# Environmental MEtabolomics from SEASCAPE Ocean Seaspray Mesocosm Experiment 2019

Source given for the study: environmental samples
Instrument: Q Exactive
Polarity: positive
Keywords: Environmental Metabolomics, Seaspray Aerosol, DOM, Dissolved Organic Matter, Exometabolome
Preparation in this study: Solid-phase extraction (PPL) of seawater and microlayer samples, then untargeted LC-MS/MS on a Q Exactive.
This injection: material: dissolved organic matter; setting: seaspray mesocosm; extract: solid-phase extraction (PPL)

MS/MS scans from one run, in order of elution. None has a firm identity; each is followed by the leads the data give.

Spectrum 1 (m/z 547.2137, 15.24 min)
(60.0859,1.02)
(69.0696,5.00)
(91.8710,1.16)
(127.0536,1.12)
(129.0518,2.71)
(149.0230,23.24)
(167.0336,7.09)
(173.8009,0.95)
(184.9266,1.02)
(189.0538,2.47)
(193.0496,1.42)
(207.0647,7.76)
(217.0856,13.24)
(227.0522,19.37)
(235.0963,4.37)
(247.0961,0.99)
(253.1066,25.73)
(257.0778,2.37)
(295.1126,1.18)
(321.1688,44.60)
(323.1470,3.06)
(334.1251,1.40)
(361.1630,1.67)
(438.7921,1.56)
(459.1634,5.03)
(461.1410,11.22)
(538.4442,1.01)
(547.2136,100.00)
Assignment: Likely formula C26H36O11 ([M+Na]+, ion C26H36NaO11+). (p = 0.82).
Fragment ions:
- 547.2136 C26H36NaO11+ precursor
- 459.1634 C24H27O9+ loss of C2H9NaO2
- 321.1688 C18H25O5+
- 257.0778 C13H14NaO4+
- 253.1066 C13H17O5+
- 235.0963 C13H15O4+
- 227.0522 C8H12NaO6+
- 217.0856 C13H13O3+
- 207.0647 C11H11O4+
- 189.0538 C11H9O3+
- 167.0336 C8H7O4+
- 149.0230 C8H5O3+
- 129.0518 C4H10NaO3+
- 69.0696 C5H9+

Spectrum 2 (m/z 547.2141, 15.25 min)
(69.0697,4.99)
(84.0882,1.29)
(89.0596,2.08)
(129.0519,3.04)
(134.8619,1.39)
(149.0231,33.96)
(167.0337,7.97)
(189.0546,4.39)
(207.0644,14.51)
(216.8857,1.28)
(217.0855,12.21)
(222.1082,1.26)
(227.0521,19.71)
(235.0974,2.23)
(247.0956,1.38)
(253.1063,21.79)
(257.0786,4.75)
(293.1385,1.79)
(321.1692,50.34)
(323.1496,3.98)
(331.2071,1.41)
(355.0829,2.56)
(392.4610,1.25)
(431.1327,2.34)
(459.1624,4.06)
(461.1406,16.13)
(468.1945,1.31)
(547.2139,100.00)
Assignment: Likely formula C26H36O11 ([M+Na]+, ion C26H36NaO11+). This scan alone may not settle the call. (p = 0.77).
Fragment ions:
- 547.2139 C26H36NaO11+ precursor
- 461.1406 C21H26NaO10+ loss of C5H10O
- 321.1692 C18H25O5+
- 257.0786 C13H14NaO4+
- 253.1063 C13H17O5+
- 227.0521 C8H12NaO6+
- 217.0855 C13H13O3+
- 207.0644 C11H11O4+
- 189.0546 C11H9O3+
- 167.0337 C8H7O4+
- 149.0231 C8H5O3+
- 129.0519 C4H10NaO3+
- 89.0596 C4H9O2+
- 69.0697 C5H9+

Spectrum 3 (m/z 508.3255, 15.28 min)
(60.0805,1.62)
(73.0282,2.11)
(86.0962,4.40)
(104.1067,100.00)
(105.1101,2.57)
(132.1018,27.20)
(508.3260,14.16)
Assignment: Likely CCC=CCC=CCC=CCC=CCC=CCC(=O)OCC(O)COC(OCC[N+](C)(C)C)C(=O)[O-] or a close isomer (C28H45NO7, [M+H]+). (p = 0.71).
Candidates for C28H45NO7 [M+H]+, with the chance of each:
- CCC=CCC=CCC=CCC=CCC=CCC(=O)OCC(O)COC(OCC[N+](C)(C)C)C(=O)[O-] 0.71
- not listed 0.29
Fragment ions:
- 508.3260 C28H46NO7+ precursor
- 132.1018 C6H14NO2+
- 104.1067 C5H14NO+
- 86.0962 C5H12N+
